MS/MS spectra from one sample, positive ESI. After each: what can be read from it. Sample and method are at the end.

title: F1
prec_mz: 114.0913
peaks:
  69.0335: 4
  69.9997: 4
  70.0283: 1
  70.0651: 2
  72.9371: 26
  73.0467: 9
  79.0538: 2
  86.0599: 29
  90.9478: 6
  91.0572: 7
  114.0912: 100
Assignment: Likely Caprolactam, OC1=NCCCCC1 (C6H11NO, [M+H]+).

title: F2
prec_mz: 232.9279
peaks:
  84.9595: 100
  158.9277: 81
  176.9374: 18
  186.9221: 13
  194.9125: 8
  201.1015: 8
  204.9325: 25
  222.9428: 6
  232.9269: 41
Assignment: Reads as inorganic or metal-containing ion. Estimated probability 0.80.

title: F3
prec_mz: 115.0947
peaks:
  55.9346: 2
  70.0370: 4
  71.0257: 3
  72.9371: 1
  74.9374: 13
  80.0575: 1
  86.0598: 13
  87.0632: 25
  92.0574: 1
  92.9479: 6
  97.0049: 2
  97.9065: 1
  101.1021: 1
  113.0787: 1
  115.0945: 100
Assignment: Losses from the precursor: C2H4 to 87.0632, C2H7N to 70.0370. Formula: undetermined. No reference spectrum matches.

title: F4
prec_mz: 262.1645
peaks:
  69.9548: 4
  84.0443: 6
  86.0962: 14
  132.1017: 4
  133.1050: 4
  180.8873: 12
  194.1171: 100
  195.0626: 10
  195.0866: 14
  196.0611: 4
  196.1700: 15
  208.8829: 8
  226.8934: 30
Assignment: By mass alone: 86.0962 C5H12N+, 84.0443 C4H6NO+. Formula: undetermined. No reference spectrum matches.

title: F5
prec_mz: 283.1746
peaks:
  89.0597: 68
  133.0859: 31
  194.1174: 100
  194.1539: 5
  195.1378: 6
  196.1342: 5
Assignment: Tentative composition C12H27O7+. Some main peaks are unassigned, so the spectrum may be mixed.

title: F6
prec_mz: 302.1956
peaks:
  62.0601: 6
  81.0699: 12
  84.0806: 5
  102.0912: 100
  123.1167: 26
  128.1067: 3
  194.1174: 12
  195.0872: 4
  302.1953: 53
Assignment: [M+H]+ of C15H27NO5; best candidate, uncertain: CC1(C)CC(OC(=O)CCC(=O)O)CC(C)(C)N1CCO. Estimated probability 0.64.
Fragment ions: 62.0601: C2H8NO+; 81.0699: C6H9+; 84.0806: C5H10N+; 102.0912: C5H12NO+; 123.1167: C9H15+; 302.1953: precursor
Possible structures for C15H27NO5 [M+H]+ (probability): CC1(C)CC(OC(=O)CCC(=O)O)CC(C)(C)N1CCO: 64%; CC1(C)CC(O)CC(C)(C)N1CCOC(=O)CCC(=O)O: 5%; CCON1C(C)(C)CC(OC(=O)CCC(=O)O)CC1(C)C: 4%; CC(O)N1C(C)(C)CC(OC(=O)CCC(=O)O)CC1(C)C: 3%; other: 24%

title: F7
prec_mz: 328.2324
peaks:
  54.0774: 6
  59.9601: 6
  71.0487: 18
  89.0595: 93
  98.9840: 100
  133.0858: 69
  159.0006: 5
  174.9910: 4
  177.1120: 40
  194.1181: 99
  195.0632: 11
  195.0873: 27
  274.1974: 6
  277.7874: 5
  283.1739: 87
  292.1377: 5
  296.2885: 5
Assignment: Losses from the precursor: C2H7N to 283.1739. By mass alone: 89.0595 C4H9O2+. Commonly read as 89.0595 (polyethylene glycol unit), though other structures fit. Formula: undetermined. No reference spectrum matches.

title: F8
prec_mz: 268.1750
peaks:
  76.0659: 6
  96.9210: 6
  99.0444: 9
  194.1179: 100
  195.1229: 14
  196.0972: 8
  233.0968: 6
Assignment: Formula candidates: C11H26NO6+ (score 0.51, explains 62%). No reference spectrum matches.
